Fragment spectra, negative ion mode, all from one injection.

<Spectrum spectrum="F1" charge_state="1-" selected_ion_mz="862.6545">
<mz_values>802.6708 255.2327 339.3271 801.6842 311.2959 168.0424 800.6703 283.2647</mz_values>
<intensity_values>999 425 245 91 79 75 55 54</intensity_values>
<label>"" "C16H31O2-" "C22H43O2-" "" "C20H39O2-" "C4H11NO4P-" "" "C18H35O2-"</label>
</Spectrum>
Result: Ion formula probably C47H93NO10P-. Class: Glycerophospholipids. Eluted at 778 s. CE 25.

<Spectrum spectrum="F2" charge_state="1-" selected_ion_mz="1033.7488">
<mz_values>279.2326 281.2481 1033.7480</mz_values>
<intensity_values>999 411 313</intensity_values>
<label>"C18H31O2-" "C18H33O2-" "precursor"</label>
</Spectrum>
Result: Likely formula C60H107O11P ([M-H]-, ion C60H106O11P-). Class: Glycerophospholipids. Eluted at 780 s. CE 25.
Possible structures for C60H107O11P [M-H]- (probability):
CCCCCC=CCC=CCCCCCCCC(=O)OC(CO)COP(=O)(O)OCC(COC(=O)CCCCCCCC=CCCCCCCCC)OC(=O)CCCCCCCC=CCC=CCCCCC: 0.30
not listed: 0.70

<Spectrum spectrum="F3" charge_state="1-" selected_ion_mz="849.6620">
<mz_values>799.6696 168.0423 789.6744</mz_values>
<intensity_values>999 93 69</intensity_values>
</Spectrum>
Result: Ion formula probably C47H95ClN2O6P-. Eluted at 781 s. CE 25.

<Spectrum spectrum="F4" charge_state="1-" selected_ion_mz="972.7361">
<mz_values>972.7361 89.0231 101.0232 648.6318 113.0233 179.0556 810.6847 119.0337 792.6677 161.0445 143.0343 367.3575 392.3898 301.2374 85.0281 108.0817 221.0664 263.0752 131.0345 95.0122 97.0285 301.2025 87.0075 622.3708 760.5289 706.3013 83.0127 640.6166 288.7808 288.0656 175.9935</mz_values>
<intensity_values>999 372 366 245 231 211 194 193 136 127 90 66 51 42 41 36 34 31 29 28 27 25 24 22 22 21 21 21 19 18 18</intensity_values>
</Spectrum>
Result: Composition C54H102NO13-; not identified further. Eluted at 781 s. CE 25.

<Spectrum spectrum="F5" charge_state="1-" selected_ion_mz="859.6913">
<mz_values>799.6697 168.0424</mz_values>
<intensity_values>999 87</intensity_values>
<label>"C46H92N2O6P- (C2H4O2 lost)" "C4H11NO4P-"</label>
</Spectrum>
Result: Likely formula C47H95N2O6P ([M+HCOO]-, ion C48H96N2O8P-). Eluted at 781 s. CE 25.

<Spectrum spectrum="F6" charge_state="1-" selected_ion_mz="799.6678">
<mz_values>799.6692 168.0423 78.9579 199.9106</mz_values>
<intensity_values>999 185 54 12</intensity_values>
<label>"precursor" "C4H11NO4P-" "" ""</label>
</Spectrum>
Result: Likely formula C46H93N2O6P ([M-H]-, ion C46H92N2O6P-). Eluted at 783 s. CE 25.

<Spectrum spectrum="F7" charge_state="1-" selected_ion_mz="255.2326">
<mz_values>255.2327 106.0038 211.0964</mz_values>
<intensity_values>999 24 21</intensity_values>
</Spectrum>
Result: Ion formula probably C16H31O2-. This scan alone may not settle the call. Eluted at 785 s. CE 25.

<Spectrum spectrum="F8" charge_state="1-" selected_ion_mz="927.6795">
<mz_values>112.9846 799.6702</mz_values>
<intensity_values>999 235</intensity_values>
<label>"C2H2NaO4-" "C46H92N2O6P-"</label>
</Spectrum>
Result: Composition C49H97N2NaO10P-; not identified further. Another ion of the same compound would help confirm this. Eluted at 785 s. CE 25.

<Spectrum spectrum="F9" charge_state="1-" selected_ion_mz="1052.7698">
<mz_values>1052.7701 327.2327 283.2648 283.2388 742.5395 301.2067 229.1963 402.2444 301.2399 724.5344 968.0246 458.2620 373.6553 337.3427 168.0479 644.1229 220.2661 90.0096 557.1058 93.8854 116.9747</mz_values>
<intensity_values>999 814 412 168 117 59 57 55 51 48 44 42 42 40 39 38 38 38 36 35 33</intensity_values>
<label>"precursor" "C22H31O2-" "C18H35O2-" "" "" "" "C17H25-" "C27H32NO2-" "" "" "" "" "" "" "" "" "" "" "" "" "C3H2O3P-"</label>
</Spectrum>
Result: [M-H]- of C63H108NO9P; a weak lead is CCC=CCC=CCC=CCC=CCC=CCC=CCCC(=O)OCC(COP(=O)(O)OCCNC(=O)CCCCCCCC=CCC=CCCCCC)OC(=O)CCCCCCCCCCCCCCCCC or something close to it. Class: Glycerophospholipids. Eluted at 788 s. CE 25.
Possible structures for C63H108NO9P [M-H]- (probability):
CCC=CCC=CCC=CCC=CCC=CCC=CCCC(=O)OC(COC(=O)CCCCCCCCCCCCCCCCC)COP(=O)(O)OCCNC(=O)CCCCCCCC=CCC=CCCCCC: 0.25
CCC=CCC=CCC=CCC=CCC=CCC=CCCC(=O)OCC(COP(=O)(O)OCCNC(=O)CCCCCCCC=CCC=CCCCCC)OC(=O)CCCCCCCCCCCCCCCCC: 0.18
CCC=CCC=CCC=CCC=CCC=CCC=CCCC(=O)OCC(COP(=O)(O)OCCNC(=O)CCCCCCCCCCCCC)OC(=O)CCCCCCCCCCCC=CCC=CCCCCC: 0.05
CCC=CCC=CCC=CCC=CCC=CCC=CCCC(=O)OCC(COP(=O)(O)OCCNC(=O)CCCCCCCCCCCCCCC)OC(=O)CCCCCCCCCC=CCC=CCCCCC: 0.03
not listed: 0.49

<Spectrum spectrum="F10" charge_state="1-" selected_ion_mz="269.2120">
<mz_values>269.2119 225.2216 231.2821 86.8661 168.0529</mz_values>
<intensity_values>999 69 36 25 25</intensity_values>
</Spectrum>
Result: Ion formula probably C16H29O3-. Eluted at 789 s. CE 25.

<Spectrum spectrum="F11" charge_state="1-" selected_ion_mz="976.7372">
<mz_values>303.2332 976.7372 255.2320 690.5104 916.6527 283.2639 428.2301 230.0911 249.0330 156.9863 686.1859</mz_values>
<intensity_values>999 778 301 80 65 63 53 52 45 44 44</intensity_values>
<label>"C20H31O2-" "precursor" "C16H31O2-" "" "" "C18H35O2-" "" "" "" "" ""</label>
</Spectrum>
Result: Likely formula C57H104NO9P ([M-H]-, ion C57H103NO9P-). Class: Glycerophospholipids. Eluted at 790 s. CE 25.
Possible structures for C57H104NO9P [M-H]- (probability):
CCC=CCC=CCC=CCC=CCCCCCCC(=O)OC(COC(=O)CCCCCCCCCCCCCCC)COP(=O)(O)OCCNC(=O)CCCCCCCCCCCCCCC: 0.30
CCC=CCC=CCC=CCC=CCCCCCCC(=O)OCC(COP(=O)(O)OCCNC(=O)CCCCCCCCCCCCCCC)OC(=O)CCCCCCCCCCCCCCC: 0.06
not listed: 0.64

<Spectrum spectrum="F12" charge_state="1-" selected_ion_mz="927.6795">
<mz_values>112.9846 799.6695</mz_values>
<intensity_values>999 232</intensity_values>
<label>"C2H2NaO4-" "C46H92N2O6P-"</label>
</Spectrum>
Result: Ion formula probably C49H97N2NaO10P-. Another ion of the same compound would help confirm this. Eluted at 792 s. CE 25.

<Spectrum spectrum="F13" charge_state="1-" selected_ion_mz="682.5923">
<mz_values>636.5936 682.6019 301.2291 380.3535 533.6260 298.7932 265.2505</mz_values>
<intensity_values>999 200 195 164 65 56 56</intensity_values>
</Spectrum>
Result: Ion formula probably C42H81ClNO3-. Another ion of the same compound would help confirm this. Eluted at 792 s. CE 25.

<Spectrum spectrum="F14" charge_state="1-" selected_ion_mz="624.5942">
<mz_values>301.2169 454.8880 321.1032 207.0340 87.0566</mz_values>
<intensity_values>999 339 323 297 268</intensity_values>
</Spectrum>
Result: Ion formula probably C39H78NO4-. Eluted at 793 s. CE 25.

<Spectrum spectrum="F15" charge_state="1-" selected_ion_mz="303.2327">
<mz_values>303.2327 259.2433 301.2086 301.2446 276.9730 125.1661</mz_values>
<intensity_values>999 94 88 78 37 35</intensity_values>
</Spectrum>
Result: Ion formula probably C20H31O2-. May be an in-source fragment. Eluted at 793 s. CE 25.

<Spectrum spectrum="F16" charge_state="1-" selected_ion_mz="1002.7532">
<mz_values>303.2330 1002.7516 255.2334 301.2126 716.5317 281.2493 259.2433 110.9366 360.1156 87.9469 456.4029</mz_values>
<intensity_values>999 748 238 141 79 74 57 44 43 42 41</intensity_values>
<label>"C20H31O2-" "precursor" "C16H31O2-" "" "" "C18H33O2-" "C19H31-" "" "" "" ""</label>
</Spectrum>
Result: Likely formula C59H106NO9P ([M-H]-, ion C59H105NO9P-). Eluted at 795 s. CE 25.
Possible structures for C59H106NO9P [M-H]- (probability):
CCC=CCC=CCC=CCC=CCCCCCCC(=O)OCC(COP(=O)(O)OCCNC(=O)CCCCCCCCCCCCCCC)OC(=O)CCCCC=CCCCCCCCCCCC: 0.07
CCC=CCC=CCC=CCC=CCCCCCCC(=O)OC(COC(=O)CCCCCCCCCCCCCCC)COP(=O)(O)OCCNC(=O)CCCCCCCCCC=CCCCCCC: 0.05
CCC=CCC=CCC=CCC=CCCCCCCC(=O)OCC(COP(=O)(O)OCCNC(=O)CCCCCCCCCC=CCCCCCC)OC(=O)CCCCCCCCCCCCCCC: 0.05
not listed: 0.83

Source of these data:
Organism: Mus musculus
Mass spectrometer: Thermo Q Exactive Plus Orbitrap
Treatment: 24 h fasting, no NAC
Method: negative mode, reversed phase C18
Genotype: wild type
Material: liver
Sample: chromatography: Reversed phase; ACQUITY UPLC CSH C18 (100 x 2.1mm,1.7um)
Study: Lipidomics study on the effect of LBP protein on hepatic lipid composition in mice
